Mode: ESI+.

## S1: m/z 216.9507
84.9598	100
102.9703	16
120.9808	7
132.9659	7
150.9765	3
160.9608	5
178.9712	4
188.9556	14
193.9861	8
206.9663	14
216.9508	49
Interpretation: Likely inorganic or metal-containing ion. Estimated probability 0.80. Observed at 33 s.

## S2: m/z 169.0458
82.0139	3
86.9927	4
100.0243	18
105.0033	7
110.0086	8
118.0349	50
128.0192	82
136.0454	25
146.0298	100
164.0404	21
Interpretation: Reads as magnesium adduct ion (MgC5H9N2O3+). Estimated probability 0.93. Observed at 33 s.

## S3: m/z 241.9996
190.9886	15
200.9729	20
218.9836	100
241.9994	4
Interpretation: Likely inorganic or metal-containing ion. Estimated probability 0.80. Observed at 34 s.

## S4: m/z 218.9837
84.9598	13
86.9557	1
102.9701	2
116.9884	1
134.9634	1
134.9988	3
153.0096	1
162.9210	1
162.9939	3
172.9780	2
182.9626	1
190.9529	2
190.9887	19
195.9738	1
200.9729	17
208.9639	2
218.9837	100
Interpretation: Reads as calcium adduct ion (CaC8H5NO4+). Estimated probability 0.67. Observed at 34 s.

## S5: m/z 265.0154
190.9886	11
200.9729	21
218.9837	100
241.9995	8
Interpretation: Likely metal adduct ion. Estimated probability 0.66. Observed at 34 s.

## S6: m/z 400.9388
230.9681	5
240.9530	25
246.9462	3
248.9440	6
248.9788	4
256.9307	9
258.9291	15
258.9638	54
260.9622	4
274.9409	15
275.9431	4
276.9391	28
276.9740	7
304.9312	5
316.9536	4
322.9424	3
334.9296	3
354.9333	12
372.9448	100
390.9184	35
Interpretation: Likely inorganic or metal-containing ion. Estimated probability 0.80. Observed at 34 s.

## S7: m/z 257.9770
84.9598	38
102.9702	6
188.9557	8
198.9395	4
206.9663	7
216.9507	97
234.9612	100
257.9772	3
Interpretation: Likely inorganic or metal-containing ion. Estimated probability 0.80. Observed at 35 s.

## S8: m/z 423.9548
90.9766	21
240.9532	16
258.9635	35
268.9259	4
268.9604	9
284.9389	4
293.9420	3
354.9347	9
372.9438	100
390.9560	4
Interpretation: Likely inorganic or metal-containing ion. Estimated probability 0.80. Observed at 35 s.

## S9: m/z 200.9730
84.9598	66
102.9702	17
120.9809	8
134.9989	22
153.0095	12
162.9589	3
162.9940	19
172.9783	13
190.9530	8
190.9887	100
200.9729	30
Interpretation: Reads as calcium adduct ion (CaC8H3NO3+). Estimated probability 0.93. Observed at 35 s.

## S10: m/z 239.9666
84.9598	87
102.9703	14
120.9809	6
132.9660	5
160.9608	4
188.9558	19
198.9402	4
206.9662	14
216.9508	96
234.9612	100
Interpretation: Likely inorganic or metal-containing ion. Estimated probability 0.80. Observed at 35 s.

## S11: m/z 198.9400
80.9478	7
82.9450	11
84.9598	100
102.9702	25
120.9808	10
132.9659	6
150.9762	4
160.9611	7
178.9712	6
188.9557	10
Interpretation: Likely inorganic or metal-containing ion. Estimated probability 0.80. Observed at 36 s.

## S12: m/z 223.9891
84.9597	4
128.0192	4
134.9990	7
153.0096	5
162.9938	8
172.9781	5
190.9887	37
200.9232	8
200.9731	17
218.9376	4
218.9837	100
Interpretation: Likely metal adduct ion. Estimated probability 0.58. Observed at 36 s.

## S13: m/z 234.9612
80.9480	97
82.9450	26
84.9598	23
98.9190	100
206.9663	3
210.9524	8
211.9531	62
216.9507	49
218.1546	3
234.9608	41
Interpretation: Likely inorganic or metal-containing ion. Estimated probability 0.80. Observed at 36 s.

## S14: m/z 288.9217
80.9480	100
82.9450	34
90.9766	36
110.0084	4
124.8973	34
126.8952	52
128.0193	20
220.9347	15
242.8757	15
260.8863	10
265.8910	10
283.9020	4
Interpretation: Likely inorganic or metal-containing ion. Estimated probability 0.80. Observed at 37 s.

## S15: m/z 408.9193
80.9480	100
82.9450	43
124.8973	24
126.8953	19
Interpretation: Likely inorganic or metal-containing ion. Estimated probability 0.80. Observed at 37 s.

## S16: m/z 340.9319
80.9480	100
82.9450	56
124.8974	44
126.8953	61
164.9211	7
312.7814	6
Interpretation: Likely inorganic or metal-containing ion. Estimated probability 0.80. Observed at 37 s.

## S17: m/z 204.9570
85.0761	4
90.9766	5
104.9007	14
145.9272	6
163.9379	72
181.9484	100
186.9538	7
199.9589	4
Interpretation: Likely inorganic or metal-containing ion. Estimated probability 0.80. Observed at 38 s.

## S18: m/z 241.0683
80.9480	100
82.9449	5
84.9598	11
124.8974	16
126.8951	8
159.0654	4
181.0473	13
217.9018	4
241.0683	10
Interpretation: The ion is C9H14NaO6+. Some main peaks are unassigned, so the spectrum may be mixed. Observed at 38 s.

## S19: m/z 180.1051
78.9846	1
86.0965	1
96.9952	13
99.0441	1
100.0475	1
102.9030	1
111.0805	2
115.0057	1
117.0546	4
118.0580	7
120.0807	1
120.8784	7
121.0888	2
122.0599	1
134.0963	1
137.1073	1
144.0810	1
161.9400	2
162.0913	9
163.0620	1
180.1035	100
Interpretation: No annotation. Observed at 38 s.

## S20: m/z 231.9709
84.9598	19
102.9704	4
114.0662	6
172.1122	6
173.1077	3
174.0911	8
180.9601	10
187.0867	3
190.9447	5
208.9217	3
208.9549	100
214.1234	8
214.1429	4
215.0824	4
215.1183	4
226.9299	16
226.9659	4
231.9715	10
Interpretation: No confident match or formula. Observed at 38 s.

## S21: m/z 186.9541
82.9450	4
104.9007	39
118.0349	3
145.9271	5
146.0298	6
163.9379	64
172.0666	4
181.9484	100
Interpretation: Likely inorganic or metal-containing ion. Estimated probability 0.80. Observed at 39 s.

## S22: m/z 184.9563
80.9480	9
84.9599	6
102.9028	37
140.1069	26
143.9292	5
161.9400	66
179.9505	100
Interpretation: Likely inorganic or metal-containing ion. Estimated probability 0.80. Observed at 39 s.

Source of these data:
Source given for the study: environmental samples
Acquired on: Q Exactive
Preparation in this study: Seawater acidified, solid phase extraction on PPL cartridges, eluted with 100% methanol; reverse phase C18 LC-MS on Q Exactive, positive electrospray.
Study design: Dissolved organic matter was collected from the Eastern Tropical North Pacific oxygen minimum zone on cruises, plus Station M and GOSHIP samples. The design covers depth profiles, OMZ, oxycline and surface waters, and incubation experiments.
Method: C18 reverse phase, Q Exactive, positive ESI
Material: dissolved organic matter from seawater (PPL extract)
Extract: solid phase extraction (PPL), methanol
Study: Lab ETNP 2017 and 2018
Accession: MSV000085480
